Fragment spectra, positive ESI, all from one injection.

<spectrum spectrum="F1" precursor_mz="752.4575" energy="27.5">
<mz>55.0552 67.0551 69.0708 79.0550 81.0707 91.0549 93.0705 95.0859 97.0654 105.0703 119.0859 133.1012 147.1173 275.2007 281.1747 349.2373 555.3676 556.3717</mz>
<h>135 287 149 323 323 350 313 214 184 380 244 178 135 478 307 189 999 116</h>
<ion>"C4H7+" "C5H7+" "C5H9+" "C6H7+" "C6H9+" "C7H7+" "C7H9+" "C7H11+" "C6H9O+" "C8H9+" "C9H11+" "C10H13+" "C11H15+" "C18H27O2+" "C16H25O4+" "C21H33O4+" "C34H51O6+" ""</ion>
</spectrum>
Best ion formula, uncertain: C40H66NO12+.

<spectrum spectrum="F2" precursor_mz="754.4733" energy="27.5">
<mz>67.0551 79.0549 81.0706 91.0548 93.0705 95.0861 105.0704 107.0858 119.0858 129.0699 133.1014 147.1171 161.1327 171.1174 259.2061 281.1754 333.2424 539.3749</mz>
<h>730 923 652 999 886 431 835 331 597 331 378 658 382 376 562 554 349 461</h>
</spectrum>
Fragments with one fitting formula: 171.1174 C13H15+, 161.1327 C12H17+, 147.1171 C11H15+, 133.1014 C10H13+, 129.0699 C10H9+, 119.0858 C9H11+, 107.0858 C8H11+, 105.0704 C8H9+, 95.0861 C7H11+, 91.0548 C7H7+. Often a marker: 91.0548 (benzyl or tropylium); isomers are possible.

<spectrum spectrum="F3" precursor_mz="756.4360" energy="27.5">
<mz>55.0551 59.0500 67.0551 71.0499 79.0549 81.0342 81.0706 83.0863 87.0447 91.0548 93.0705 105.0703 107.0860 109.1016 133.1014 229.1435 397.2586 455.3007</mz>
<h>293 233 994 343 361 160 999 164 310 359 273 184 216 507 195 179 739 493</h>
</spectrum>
Fragments with one fitting formula: 133.1014 C10H13+, 109.1016 C8H13+, 107.0860 C8H11+, 105.0703 C8H9+, 93.0705 C7H9+, 91.0548 C7H7+. Often a marker: 91.0548 (benzyl or tropylium); isomers are possible.

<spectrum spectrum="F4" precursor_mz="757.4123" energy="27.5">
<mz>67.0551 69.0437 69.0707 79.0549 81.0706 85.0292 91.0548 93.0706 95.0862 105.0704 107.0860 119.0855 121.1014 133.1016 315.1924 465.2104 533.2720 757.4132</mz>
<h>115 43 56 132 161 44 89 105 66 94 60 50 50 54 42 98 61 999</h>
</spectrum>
Fragments with one fitting formula: 133.1016 C10H13+, 121.1014 C9H13+, 119.0855 C9H11+, 107.0860 C8H11+, 105.0704 C8H9+, 95.0862 C7H11+, 91.0548 C7H7+. Often a marker: 91.0548 (benzyl or tropylium); isomers are possible.

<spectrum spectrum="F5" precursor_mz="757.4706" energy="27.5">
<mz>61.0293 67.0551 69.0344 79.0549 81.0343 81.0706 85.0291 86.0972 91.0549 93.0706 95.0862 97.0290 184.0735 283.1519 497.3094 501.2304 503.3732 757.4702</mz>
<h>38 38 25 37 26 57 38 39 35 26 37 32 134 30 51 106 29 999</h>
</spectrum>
Fragments with one fitting formula: 97.0290 C5H5O2+, 91.0549 C7H7+. Often a marker: 91.0549 (benzyl or tropylium); isomers are possible.

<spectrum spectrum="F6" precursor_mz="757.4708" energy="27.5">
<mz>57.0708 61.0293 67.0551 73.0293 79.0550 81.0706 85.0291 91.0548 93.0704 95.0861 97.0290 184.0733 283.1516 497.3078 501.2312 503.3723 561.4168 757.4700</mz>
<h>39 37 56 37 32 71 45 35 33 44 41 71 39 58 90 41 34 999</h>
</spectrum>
Fragments with one fitting formula: 97.0290 C5H5O2+, 95.0861 C7H11+, 93.0704 C7H9+, 91.0548 C7H7+. Often a marker: 91.0548 (benzyl or tropylium); isomers are possible.

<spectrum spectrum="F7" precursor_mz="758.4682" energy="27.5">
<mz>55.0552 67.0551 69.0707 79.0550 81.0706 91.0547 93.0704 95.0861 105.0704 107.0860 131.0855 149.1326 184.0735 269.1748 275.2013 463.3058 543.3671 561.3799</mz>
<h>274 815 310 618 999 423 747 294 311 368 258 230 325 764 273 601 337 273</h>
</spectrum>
Fragments with one fitting formula: 149.1326 C11H17+, 131.0855 C10H11+, 107.0860 C8H11+, 105.0704 C8H9+, 95.0861 C7H11+, 93.0704 C7H9+, 91.0547 C7H7+. Often a marker: 91.0547 (benzyl or tropylium); isomers are possible.

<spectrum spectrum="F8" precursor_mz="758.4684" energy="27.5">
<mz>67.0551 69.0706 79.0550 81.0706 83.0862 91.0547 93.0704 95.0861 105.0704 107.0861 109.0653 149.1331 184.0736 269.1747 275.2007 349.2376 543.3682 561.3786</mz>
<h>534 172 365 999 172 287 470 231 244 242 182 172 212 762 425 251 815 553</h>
<ion>"C5H7+" "C5H9+" "C6H7+" "C6H9+" "C6H11+" "C7H7+" "C7H9+" "C7H11+" "C8H9+" "C8H11+" "C7H9O+" "C11H17+" "C9H12O4+•" "C15H25O4+" "C18H27O2+" "C21H33O4+" "" "C33H53O7+"</ion>
</spectrum>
Best ion formula, uncertain: C39H68NO13+.

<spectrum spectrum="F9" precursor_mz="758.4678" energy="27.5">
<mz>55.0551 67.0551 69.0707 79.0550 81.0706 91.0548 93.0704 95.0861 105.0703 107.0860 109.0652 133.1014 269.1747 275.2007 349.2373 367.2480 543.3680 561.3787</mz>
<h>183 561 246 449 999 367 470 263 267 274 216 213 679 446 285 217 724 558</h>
<ion>"C4H7+" "C5H7+" "C5H9+" "C6H7+" "C6H9+" "C7H7+" "C7H9+" "C7H11+" "C8H9+" "C8H11+" "C7H9O+" "C10H13+" "C15H25O4+" "C18H27O2+" "C21H33O4+" "C21H35O5+" "" "C33H53O7+"</ion>
</spectrum>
Best ion formula, uncertain: C39H68NO13+.

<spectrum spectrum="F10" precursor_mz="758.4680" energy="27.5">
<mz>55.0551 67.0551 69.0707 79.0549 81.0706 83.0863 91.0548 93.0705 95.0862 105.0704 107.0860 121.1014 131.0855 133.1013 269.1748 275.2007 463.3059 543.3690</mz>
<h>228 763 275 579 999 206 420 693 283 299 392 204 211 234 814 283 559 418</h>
<ion>"C4H7+" "C5H7+" "C5H9+" "C6H7+" "C6H9+" "C6H11+" "C7H7+" "C7H9+" "C7H11+" "C8H9+" "C8H11+" "C9H13+" "C10H11+" "C10H13+" "C15H25O4+" "C18H27O2+" "C27H43O6+" ""</ion>
</spectrum>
Best ion formula, uncertain: C39H68NO13+.

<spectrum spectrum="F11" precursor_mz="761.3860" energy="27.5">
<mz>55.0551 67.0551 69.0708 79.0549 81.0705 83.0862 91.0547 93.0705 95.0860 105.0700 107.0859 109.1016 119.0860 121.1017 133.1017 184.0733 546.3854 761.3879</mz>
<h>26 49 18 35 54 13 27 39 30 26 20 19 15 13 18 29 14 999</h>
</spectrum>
Fragments with one fitting formula: 133.1017 C10H13+, 121.1017 C9H13+, 119.0860 C9H11+, 109.1016 C8H13+, 107.0859 C8H11+, 105.0700 C8H9+, 95.0860 C7H11+, 93.0705 C7H9+, 91.0547 C7H7+. Often a marker: 91.0547 (benzyl or tropylium); isomers are possible.

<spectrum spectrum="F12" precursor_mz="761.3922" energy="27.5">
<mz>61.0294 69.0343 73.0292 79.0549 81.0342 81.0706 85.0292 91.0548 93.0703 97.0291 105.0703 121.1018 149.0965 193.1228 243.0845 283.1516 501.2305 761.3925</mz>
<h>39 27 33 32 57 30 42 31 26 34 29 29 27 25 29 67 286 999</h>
<ion>"C2H5O2+" "C4H5O+" "C3H5O2+" "C6H7+" "C5H5O+" "C6H9+" "C4H5O2+" "C7H7+" "C7H9+" "C5H5O2+" "C8H9+" "C9H13+" "C10H13O+" "C12H17O2+" "C9H16NaO6+" "C13H24NaO5+" "C22H38NaO11+" "C35H62NaO16+ precursor"</ion>
</spectrum>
C35H62NaO16+; most likely C35H62O16 as [M+Na]+. No structure assigned.

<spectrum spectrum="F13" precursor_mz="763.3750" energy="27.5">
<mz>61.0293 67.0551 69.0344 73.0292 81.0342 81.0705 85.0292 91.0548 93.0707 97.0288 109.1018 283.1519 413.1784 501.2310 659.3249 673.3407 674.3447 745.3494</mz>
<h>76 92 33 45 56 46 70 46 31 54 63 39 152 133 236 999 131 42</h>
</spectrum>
Fragments with one fitting formula: 109.1018 C8H13+, 97.0288 C5H5O2+.

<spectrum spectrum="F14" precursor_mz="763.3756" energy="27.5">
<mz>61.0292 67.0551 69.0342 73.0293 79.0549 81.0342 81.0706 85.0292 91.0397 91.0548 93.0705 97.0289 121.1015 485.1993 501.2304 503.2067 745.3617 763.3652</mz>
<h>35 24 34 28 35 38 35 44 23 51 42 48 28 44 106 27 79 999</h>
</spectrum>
Fragments with one fitting formula: 121.1015 C9H13+, 97.0289 C5H5O2+, 93.0705 C7H9+, 91.0548 C7H7+. Often a marker: 91.0548 (benzyl or tropylium); isomers are possible.

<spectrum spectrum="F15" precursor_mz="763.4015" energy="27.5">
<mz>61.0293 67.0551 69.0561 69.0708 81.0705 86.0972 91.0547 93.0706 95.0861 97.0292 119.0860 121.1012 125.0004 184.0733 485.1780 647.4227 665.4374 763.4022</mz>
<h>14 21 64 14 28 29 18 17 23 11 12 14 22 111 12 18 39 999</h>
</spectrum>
Fragments with one fitting formula: 121.1012 C9H13+, 119.0860 C9H11+, 95.0861 C7H11+, 91.0547 C7H7+, 81.0705 C6H9+. Often a marker: 91.0547 (benzyl or tropylium); isomers are possible.

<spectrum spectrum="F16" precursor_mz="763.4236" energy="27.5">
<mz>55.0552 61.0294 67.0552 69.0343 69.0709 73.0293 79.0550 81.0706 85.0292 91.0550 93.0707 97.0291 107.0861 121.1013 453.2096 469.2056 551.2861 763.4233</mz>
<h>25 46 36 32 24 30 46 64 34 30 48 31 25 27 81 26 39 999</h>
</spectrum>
Fragments with one fitting formula: 121.1013 C9H13+, 107.0861 C8H11+.

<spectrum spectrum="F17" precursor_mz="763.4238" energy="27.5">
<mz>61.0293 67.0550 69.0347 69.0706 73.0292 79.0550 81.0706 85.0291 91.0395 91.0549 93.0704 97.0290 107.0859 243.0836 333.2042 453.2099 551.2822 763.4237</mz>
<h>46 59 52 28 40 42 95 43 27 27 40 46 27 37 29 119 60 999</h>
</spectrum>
Fragments with one fitting formula: 107.0859 C8H11+, 97.0290 C5H5O2+, 93.0704 C7H9+, 91.0395 C3H7O3+.

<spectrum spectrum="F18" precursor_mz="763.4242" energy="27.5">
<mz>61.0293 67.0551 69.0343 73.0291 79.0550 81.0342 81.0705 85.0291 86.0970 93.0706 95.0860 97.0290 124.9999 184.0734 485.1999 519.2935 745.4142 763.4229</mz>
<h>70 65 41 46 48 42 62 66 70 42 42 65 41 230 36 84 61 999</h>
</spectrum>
Mass differences fit H2O to 745.4142. Fragments with one fitting formula: 97.0290 C5H5O2+, 95.0860 C7H11+, 86.0970 C5H12N+.

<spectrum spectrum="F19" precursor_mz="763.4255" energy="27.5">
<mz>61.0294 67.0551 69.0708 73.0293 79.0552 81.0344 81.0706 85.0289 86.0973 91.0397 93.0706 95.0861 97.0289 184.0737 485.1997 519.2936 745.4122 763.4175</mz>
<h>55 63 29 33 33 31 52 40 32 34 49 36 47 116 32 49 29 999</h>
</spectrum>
Fragments with one fitting formula: 97.0289 C5H5O2+, 95.0861 C7H11+, 85.0289 C4H5O2+.

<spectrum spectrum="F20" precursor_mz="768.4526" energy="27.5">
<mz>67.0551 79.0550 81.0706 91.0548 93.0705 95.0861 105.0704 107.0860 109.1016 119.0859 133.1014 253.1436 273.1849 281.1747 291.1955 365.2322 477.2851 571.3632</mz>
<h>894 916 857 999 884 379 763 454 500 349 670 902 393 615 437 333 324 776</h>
<ion>"C5H7+" "C6H7+" "C6H9+" "C7H7+" "C7H9+" "C7H11+" "C8H9+" "C8H11+" "C8H13+" "C9H11+" "C10H13+" "C14H21O4+" "C18H25O2+" "C16H25O4+" "C18H27O3+" "C21H33O5+" "C27H41O7+" "C34H51O7+"</ion>
</spectrum>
C40H66NO13+; most likely C40H62O13 as [M+NH4]+. No structure assigned.

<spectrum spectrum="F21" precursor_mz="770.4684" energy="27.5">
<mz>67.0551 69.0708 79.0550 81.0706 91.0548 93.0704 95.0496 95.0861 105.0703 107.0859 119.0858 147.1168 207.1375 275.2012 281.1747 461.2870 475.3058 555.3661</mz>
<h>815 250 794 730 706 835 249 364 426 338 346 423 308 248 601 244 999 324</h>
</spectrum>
Fragments with one fitting formula: 147.1168 C11H15+, 119.0858 C9H11+, 107.0859 C8H11+, 105.0703 C8H9+, 95.0861 C7H11+, 95.0496 C6H7O+, 93.0704 C7H9+, 91.0548 C7H7+. Often a marker: 91.0548 (benzyl or tropylium); isomers are possible.

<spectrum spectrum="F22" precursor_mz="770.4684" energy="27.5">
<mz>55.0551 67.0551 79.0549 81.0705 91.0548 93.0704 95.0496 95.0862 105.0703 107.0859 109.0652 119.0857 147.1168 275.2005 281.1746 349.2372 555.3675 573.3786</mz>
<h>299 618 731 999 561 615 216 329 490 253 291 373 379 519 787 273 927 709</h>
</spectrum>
Fragments with one fitting formula: 147.1168 C11H15+, 119.0857 C9H11+, 109.0652 C7H9O+, 107.0859 C8H11+, 105.0703 C8H9+, 95.0862 C7H11+, 95.0496 C6H7O+, 93.0704 C7H9+, 91.0548 C7H7+. Often a marker: 91.0548 (benzyl or tropylium); isomers are possible.

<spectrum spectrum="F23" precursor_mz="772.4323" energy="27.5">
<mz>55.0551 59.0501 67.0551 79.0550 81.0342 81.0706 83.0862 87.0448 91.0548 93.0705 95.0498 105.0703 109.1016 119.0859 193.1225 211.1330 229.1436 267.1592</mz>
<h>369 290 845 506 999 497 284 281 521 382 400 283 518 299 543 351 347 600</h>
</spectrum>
Fragments with one fitting formula: 119.0859 C9H11+, 109.1016 C8H13+, 105.0703 C8H9+, 95.0498 C6H7O+, 91.0548 C7H7+. Often a marker: 91.0548 (benzyl or tropylium); isomers are possible.

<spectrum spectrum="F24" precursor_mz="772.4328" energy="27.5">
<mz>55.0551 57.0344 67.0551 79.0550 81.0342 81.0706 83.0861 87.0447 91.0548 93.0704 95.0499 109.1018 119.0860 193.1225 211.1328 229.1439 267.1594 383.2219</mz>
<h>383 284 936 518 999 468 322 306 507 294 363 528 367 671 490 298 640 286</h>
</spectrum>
Fragments with one fitting formula: 119.0860 C9H11+, 109.1018 C8H13+, 93.0704 C7H9+, 91.0548 C7H7+, 83.0861 C6H11+. Often a marker: 91.0548 (benzyl or tropylium); isomers are possible.

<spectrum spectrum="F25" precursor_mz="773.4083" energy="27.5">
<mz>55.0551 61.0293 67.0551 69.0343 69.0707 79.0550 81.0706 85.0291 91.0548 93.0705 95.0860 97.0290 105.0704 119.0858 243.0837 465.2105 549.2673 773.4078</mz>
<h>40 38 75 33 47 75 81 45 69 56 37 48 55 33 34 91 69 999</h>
<ion>"C4H7+" "C2H5O2+" "C5H7+" "C4H5O+" "C5H9+" "C6H7+" "C6H9+" "C4H5O2+" "C7H7+" "C7H9+" "C7H11+" "C5H5O2+" "C8H9+" "C9H11+" "C9H16NaO6+" "C22H34NaO9+" "C27H42NaO10+" "C40H62NaO13+ precursor"</ion>
</spectrum>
Best ion formula, uncertain: C40H62NaO13+.
Candidates for C40H62O13 [M+Na]+, with the chance of each: C=C1CC2CCC(O)C=CC(O)C3OC4CCC(CC(=O)CC5C(CC6OC(CCC1O2)CC(C)C6=C)OC(CC(O)CO)C5OC)OC4C(O)C3O 0.18; C=C1CC2CCC(=O)CC3OC4C(O)CC(CCC(O)CC(=O)CC5C(CC6OC(CCC1O2)CC(C)C6=C)OC(CC(O)CO)C5OC)OC4C3O 0.06; other 0.76

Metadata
Source given for the study: Persicaria chinensis
MS platform: Q Exactive
Project: Reference metabolome of Persicaria chinensis, several tissues, redundant spectra removed
